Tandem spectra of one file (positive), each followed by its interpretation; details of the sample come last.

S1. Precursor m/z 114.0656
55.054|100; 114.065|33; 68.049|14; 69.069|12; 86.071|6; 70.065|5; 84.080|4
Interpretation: The ion is C4H8N3O+. This scan alone may not settle the call. RT = 9.3 min

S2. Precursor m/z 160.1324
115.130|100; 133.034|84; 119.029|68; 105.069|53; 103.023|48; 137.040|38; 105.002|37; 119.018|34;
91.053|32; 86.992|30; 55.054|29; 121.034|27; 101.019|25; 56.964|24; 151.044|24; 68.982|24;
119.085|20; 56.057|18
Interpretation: Ion formula probably C8H18NO2+. Much of the strong signal is not assigned to this ion. RT = 9.3 min

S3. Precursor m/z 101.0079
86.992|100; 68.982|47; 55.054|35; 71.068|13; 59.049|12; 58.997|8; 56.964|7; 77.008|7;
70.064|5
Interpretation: Probably not a sample metabolite as such: magnesium adduct ion, MgC2H5O3+. (p = 0.97). RT = 9.3 min

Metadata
Organism: Homo sapiens
Mass spectrometer: Orbitrap Fusion Lumos
Study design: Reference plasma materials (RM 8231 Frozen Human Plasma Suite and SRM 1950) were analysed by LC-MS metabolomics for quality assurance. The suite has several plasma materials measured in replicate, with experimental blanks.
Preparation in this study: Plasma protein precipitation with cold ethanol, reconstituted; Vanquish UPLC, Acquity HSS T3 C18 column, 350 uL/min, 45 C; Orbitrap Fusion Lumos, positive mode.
Group: suite 1 material B
Material: plasma (NIST RM 8231 suite)
Extract: cold ethanol protein precipitation
Method: C18 HSS T3, positive mode
Title: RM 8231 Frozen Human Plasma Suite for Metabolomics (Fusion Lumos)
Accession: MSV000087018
